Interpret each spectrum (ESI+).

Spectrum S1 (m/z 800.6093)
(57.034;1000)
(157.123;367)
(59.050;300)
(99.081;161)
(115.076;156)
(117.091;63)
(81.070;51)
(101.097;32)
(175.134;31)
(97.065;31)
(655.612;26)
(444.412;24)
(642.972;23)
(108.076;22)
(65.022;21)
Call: Tentative composition C41H86NO13+. Eluted at 687 s.
Peak assignments: 157.123: C9H17O2+; 117.091: C6H13O2+; 115.076: C6H11O2+; 99.081: C6H11O+; 81.070: C6H9+; 59.050: C3H7O+; 57.034: C3H5O+

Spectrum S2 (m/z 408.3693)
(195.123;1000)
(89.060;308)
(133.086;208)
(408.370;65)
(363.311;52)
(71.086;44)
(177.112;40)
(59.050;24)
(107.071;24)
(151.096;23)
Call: C22H50NO5+; most likely C22H46O5 as [M+NH4]+. No structure assigned. Eluted at 688 s.
Peak assignments: 408.370: precursor; 363.311: C20H43O5+ (loss of C2H7N); 195.123: C8H19O5+; 71.086: C5H11+
Candidates for C22H46O5 [M+NH4]+, with the chance of each: 2-[2-[2-(2-tetradecoxyethoxy)ethoxy]ethoxy]ethanol, CCCCCCCCCCCCCCOCCOCCOCCOCCO (30%); CCCCCCCCCCCCC(C)OCCOCCOCCOCCO (in silico) (3%); none of these (67%)

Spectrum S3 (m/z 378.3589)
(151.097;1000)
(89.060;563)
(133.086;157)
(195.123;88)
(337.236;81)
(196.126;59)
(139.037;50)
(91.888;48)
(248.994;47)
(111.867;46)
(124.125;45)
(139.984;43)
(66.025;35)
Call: Tentative composition C21H48NO4+. Eluted at 702 s.
Peak assignments: 151.097: C6H15O4+
Candidates for C21H44O4 [M+NH4]+, with the chance of each: 2-[2-(2-pentadecoxyethoxy)ethoxy]ethanol, CCCCCCCCCCCCCCCOCCOCCOCCO (47%); none of these (53%)

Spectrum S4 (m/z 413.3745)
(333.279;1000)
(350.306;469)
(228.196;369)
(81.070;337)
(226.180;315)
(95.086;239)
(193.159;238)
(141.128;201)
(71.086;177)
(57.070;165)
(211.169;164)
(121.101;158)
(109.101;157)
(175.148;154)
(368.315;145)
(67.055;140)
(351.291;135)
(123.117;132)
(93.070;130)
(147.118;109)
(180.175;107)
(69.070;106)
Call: Ranked ion formulas (unconfirmed): C24H49N2O3+ 0.61. If right, neutral C24H48N2O3, [M+H]+. If C24H49N2O3+: assigned ions: 368.315 C22H42NO3+, 350.306 C22H40NO2+, 228.196 C13H26NO2+, 226.180 C13H24NO2+, 211.169 C13H23O2+, 193.159 C13H21O+, 180.175 C12H22N+, 175.148 C13H19+, 147.118 C11H15+, 141.128 C9H17O+, 123.117 C9H15+, 121.101 C9H13+, 109.101 C8H13+, 95.086 C7H11+, 93.070 C7H9+, 81.070 C6H9+, 71.086 C5H11+, 69.070 C5H9+, 67.055 C5H7+, 57.070 C4H9+. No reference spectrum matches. Eluted at 691 s.

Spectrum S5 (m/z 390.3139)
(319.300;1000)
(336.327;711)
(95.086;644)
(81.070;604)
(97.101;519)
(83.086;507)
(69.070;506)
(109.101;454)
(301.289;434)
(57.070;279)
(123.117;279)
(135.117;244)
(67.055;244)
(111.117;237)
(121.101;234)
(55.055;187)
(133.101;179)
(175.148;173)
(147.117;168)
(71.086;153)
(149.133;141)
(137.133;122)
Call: By mass alone: 149.133 C11H17+, 147.117 C11H15+, 137.133 C10H17+, 135.117 C10H15+, 133.101 C10H13+, 123.117 C9H15+, 121.101 C9H13+, 111.117 C8H15+, 109.101 C8H13+, 97.101 C7H13+, 95.086 C7H11+, 83.086 C6H11+, 81.070 C6H9+, 71.086 C5H11+, 69.070 C5H9+, 67.055 C5H7+, 57.070 C4H9+, 55.055 C4H7+. No formula scored well. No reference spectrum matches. Eluted at 708 s.

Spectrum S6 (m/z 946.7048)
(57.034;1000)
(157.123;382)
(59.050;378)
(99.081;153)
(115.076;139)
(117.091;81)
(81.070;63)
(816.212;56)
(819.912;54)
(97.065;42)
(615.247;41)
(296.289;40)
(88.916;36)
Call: By mass alone: 157.123 C9H17O2+, 117.091 C6H13O2+, 115.076 C6H11O2+, 99.081 C6H11O+, 81.070 C6H9+, 59.050 C3H7O+, 57.034 C3H5O+. No formula scored well. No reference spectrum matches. Eluted at 711 s.

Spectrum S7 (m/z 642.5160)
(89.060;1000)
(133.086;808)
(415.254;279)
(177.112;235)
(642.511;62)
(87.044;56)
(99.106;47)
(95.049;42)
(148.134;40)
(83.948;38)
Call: C33H72NO10+; most likely C33H68O10 as [M+NH4]+. No structure assigned. Eluted at 696 s.
Peak assignments: 642.511: precursor; 415.254: C18H39O10+; 177.112: C8H17O4+; 133.086: C6H13O3+; 95.049: C6H7O+; 89.060: C4H9O2+; 87.044: C4H7O2+
Candidates for C33H68O10 [M+NH4]+, with the chance of each: CCCCCCCCCCCCCCCOCCOCCOCCOCCOCCOCCOCCOCCOCCO (46%); CCCCCCCCCCCCCC(C)OCCOCCOCCOCCOCCOCCOCCOCCOCCO (in silico) (3%); none of these (51%)

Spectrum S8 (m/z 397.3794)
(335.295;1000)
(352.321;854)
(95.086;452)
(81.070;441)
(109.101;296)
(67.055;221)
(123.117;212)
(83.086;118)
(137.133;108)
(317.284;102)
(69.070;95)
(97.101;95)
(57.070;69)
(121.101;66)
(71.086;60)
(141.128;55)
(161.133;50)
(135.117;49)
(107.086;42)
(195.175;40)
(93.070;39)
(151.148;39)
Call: Neutral losses: C2H7N to 352.321. By mass alone: 161.133 C12H17+, 141.128 C9H17O+, 137.133 C10H17+, 123.117 C9H15+, 121.101 C9H13+, 109.101 C8H13+, 97.101 C7H13+, 95.086 C7H11+, 83.086 C6H11+, 81.070 C6H9+, 71.086 C5H11+, 69.070 C5H9+, 67.055 C5H7+, 57.070 C4H9+. Ranked ion formulas (unconfirmed): C24H49N2O2+ 0.39. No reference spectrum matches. Eluted at 705 s.

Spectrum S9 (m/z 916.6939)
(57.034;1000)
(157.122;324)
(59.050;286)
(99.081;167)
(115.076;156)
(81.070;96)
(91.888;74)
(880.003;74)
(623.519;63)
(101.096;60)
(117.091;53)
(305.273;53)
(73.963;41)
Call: By mass alone: 117.091 C6H13O2+, 115.076 C6H11O2+, 101.096 C6H13O+, 99.081 C6H11O+, 81.070 C6H9+, 59.050 C3H7O+, 57.034 C3H5O+. No formula scored well. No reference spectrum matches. Eluted at 703 s.

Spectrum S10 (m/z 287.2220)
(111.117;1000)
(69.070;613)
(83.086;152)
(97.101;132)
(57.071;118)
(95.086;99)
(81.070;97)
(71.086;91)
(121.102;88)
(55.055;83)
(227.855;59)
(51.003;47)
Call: [M+H]+ of C16H30O4, probably 2,2,4-Trimethyl-1,3-pentadienol diisobutyrate, CC(C)C(=O)OCC(C)(C)C(OC(=O)C(C)C)C(C)C. Eluted at 693 s.
Peak assignments: 121.102: C9H13+; 111.117: C8H15+; 97.101: C7H13+; 95.086: C7H11+; 83.086: C6H11+; 81.070: C6H9+; 71.086: C5H11+; 69.070: C5H9+; 57.071: C4H9+; 55.055: C4H7+
Candidates for C16H30O4 [M+H]+, with the chance of each: 2,2,4-Trimethyl-1,3-pentadienol diisobutyrate, CC(C)C(=O)OCC(C)(C)C(OC(=O)C(C)C)C(C)C (89%); none of these (11%)

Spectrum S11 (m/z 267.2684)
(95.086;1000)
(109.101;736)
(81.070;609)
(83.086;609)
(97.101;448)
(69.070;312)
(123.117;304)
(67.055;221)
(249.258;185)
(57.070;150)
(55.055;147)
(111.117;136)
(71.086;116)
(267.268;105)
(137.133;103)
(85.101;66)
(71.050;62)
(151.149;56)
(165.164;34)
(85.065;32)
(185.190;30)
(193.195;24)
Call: Tentatively the lipid FOH 18:2 (C18H34O, [M+H]+). Eluted at 699 s.
Peak assignments: 267.268: precursor; 249.258: C18H33+ (loss of H2O); 151.149: C11H19+; 137.133: C10H17+; 123.117: C9H15+; 111.117: C8H15+; 109.101: C8H13+; 97.101: C7H13+; 95.086: C7H11+; 85.101: C6H13+; 83.086: C6H11+; 81.070: C6H9+; 71.086: C5H11+; 71.050: C4H7O+; 69.070: C5H9+; 67.055: C5H7+; 57.070: C4H9+; 55.055: C4H7+

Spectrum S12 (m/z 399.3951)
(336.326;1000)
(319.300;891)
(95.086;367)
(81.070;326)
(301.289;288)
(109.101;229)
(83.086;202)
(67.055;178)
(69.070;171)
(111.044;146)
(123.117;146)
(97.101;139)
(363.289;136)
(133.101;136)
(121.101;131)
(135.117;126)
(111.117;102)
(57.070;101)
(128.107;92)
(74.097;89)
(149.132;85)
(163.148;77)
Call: By mass alone: 163.148 C12H19+, 149.132 C11H17+, 135.117 C10H15+, 133.101 C10H13+, 128.107 C7H14NO+, 123.117 C9H15+, 121.101 C9H13+, 111.117 C8H15+, 111.044 C6H7O2+, 109.101 C8H13+, 97.101 C7H13+, 95.086 C7H11+, 83.086 C6H11+, 81.070 C6H9+, 74.097 C4H12N+, 69.070 C5H9+, 67.055 C5H7+, 57.070 C4H9+. Ranked ion formulas (unconfirmed): C24H51N2O2+ 0.47. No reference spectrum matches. Eluted at 695 s.

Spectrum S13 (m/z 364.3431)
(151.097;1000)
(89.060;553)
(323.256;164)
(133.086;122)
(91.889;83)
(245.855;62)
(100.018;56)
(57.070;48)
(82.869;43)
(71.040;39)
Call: C20H46NO4+; most likely C20H42O4 as [M+NH4]+. No structure assigned. Eluted at 689 s.
Peak assignments: 151.097: C6H15O4+; 57.070: C4H9+
Candidates for C20H42O4 [M+NH4]+, with the chance of each: 2-[2-(2-tetradecoxyethoxy)ethoxy]ethanol, CCCCCCCCCCCCCCOCCOCCOCCO (51%); 2-[2-(2-tetradecan-2-yloxyethoxy)ethoxy]ethanol, CCCCCCCCCCCCC(C)OCCOCCOCCO (5%); none of these (44%)

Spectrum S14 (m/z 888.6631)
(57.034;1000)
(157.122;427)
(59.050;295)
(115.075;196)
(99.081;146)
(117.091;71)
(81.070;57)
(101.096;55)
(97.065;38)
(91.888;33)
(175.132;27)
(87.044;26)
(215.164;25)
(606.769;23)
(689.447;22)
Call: Tentative composition C45H94NO15+. Eluted at 703 s.
Peak assignments: 157.122: C9H17O2+; 117.091: C6H13O2+; 115.075: C6H11O2+; 101.096: C6H13O+; 99.081: C6H11O+; 81.070: C6H9+; 59.050: C3H7O+; 57.034: C3H5O+
Candidates for C45H90O15 [M+NH4]+, with the chance of each: C=CCOC(C)COC(C)COC(C)COC(C)COC(C)COC(C)COC(C)COC(C)COC(C)COC(C)COC(C)COC(C)COC(C)COC(C)CO (in silico) (10%); none of these (90%)

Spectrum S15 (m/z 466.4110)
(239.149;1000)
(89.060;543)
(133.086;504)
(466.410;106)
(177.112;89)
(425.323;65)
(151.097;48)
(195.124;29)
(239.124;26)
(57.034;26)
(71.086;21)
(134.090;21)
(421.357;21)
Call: C25H56NO6+; most likely C25H52O6 as [M+NH4]+. No structure assigned. Eluted at 700 s.
Peak assignments: 466.410: precursor; 239.149: C10H23O6+; 151.097: C6H15O4+
Candidates for C25H52O6 [M+NH4]+, with the chance of each: CCCCCCCCCCCCCCCOCCOCCOCCOCCOCCO (29%); CCCCCCCCCCCCCC(C)OCCOCCOCCOCCOCCO (in silico) (6%); none of these (65%)

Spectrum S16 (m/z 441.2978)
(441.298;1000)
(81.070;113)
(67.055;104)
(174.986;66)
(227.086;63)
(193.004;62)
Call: Tentatively Diisononyl phthalate, CC(C)CCCCCCOC(=O)c1ccccc1C(=O)OCCCCCCC(C)C or a related isomer (C26H42O4, [M+Na]+). This ion alone may not settle the call. Eluted at 712 s.
Peak assignments: 441.298: precursor; 81.070: C6H9+; 67.055: C5H7+

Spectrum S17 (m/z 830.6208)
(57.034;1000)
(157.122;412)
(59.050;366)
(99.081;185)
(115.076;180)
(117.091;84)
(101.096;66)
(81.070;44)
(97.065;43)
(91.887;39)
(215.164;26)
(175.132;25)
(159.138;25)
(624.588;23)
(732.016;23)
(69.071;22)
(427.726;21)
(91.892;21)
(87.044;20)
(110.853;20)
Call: Tentative composition C42H88NO14+. Eluted at 696 s.
Peak assignments: 157.122: C9H17O2+; 117.091: C6H13O2+; 115.076: C6H11O2+; 101.096: C6H13O+; 99.081: C6H11O+; 97.065: C6H9O+; 81.070: C6H9+; 59.050: C3H7O+; 57.034: C3H5O+
Candidates for C42H84O14 [M+NH4]+, with the chance of each: C=CCOCC(C)OCC(C)OCC(C)OCC(C)OCC(C)OCC(C)OCC(C)OCC(C)OCC(C)OCC(C)OCC(C)OCC(C)OCC(C)O (in silico) (8%); C=CCOC(C)COC(C)COC(C)COC(C)COC(C)COC(C)COC(C)COC(C)COC(C)COC(C)COC(C)COC(C)COC(C)CO (in silico) (5%); none of these (87%)

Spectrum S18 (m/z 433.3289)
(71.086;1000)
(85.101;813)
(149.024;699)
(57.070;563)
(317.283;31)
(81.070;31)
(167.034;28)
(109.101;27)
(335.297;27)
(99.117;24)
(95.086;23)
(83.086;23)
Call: By mass alone: 85.101 C6H13+, 71.086 C5H11+, 57.070 C4H9+. Ranked ion formulas (unconfirmed): C25H46NaO4+ 0.17. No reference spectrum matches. Eluted at 711 s.

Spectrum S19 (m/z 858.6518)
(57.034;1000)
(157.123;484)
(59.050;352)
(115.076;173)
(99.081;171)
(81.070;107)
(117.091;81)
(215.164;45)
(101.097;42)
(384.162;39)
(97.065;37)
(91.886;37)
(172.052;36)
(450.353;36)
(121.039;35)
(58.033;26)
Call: Tentative composition C44H92NO14+. Eluted at 695 s.
Peak assignments: 215.164: C12H23O3+; 157.123: C9H17O2+; 117.091: C6H13O2+; 115.076: C6H11O2+; 101.097: C6H13O+; 99.081: C6H11O+; 81.070: C6H9+; 59.050: C3H7O+; 57.034: C3H5O+
Candidates for C44H88O14 [M+NH4]+, with the chance of each: C=CCOC(C)COC(C)COC(C)COC(C)COC(C)COC(C)COC(C)COC(C)COC(C)COC(C)COC(C)COC(C)COC(C)COCC (in silico) (16%); none of these (84%)

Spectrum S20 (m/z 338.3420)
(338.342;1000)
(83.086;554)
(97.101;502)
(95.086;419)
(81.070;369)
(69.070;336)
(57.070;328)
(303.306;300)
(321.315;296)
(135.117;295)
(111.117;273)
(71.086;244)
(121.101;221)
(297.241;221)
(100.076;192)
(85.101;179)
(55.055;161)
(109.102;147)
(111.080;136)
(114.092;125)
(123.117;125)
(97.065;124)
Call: C22H44NO+; most likely C22H43NO as [M+H]+. No structure assigned. Eluted at 689 s.
Peak assignments: 338.342: precursor; 321.315: C22H41O+ (loss of NH3); 303.306: C22H39+ (loss of H2O + NH3); 135.117: C10H15+; 123.117: C9H15+; 121.101: C9H13+; 114.092: C6H12NO+; 111.117: C8H15+; 111.080: C7H11O+; 109.102: C8H13+; 100.076: C5H10NO+; 97.101: C7H13+; 97.065: C6H9O+; 95.086: C7H11+; 85.101: C6H13+; 83.086: C6H11+; 81.070: C6H9+; 71.086: C5H11+; 69.070: C5H9+; 57.070: C4H9+; 55.055: C4H7+

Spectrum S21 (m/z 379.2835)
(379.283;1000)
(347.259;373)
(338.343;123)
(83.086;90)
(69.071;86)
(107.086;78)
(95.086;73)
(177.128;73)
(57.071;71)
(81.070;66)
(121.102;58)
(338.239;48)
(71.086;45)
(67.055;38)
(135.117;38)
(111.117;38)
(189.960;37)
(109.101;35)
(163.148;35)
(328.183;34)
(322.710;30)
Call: Tentative composition C23H39O4+. This scan alone may not settle the call. Eluted at 698 s.
Peak assignments: 379.283: precursor; 347.259: C22H35O3+ (loss of CH4O); 177.128: C12H17O+; 163.148: C12H19+; 135.117: C10H15+; 121.102: C9H13+; 111.117: C8H15+; 109.101: C8H13+; 107.086: C8H11+; 95.086: C7H11+; 83.086: C6H11+; 81.070: C6H9+; 71.086: C5H11+; 69.071: C5H9+; 67.055: C5H7+; 57.071: C4H9+

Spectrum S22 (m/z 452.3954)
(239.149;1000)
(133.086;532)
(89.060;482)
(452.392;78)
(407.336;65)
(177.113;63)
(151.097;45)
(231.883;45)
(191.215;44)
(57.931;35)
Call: Likely CCCCCCCCCCCCCCOCCOCCOCCOCCOCCO or a close isomer (C24H50O6, [M+NH4]+). Eluted at 688 s.
Peak assignments: 452.392: precursor; 407.336: C22H47O6+ (loss of C2H7N); 239.149: C10H23O6+; 151.097: C6H15O4+
Candidates for C24H50O6 [M+NH4]+, with the chance of each: CCCCCCCCCCCCCCOCCOCCOCCOCCOCCO (74%); none of these (26%)

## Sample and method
Acquired on: Q Exactive
Sample metadata: extract: methanol-water 1:1; material: Burger; method: reverse phase C18, positive ESI, Q Exactive
Study: Burger ingredients common human diet
Tags: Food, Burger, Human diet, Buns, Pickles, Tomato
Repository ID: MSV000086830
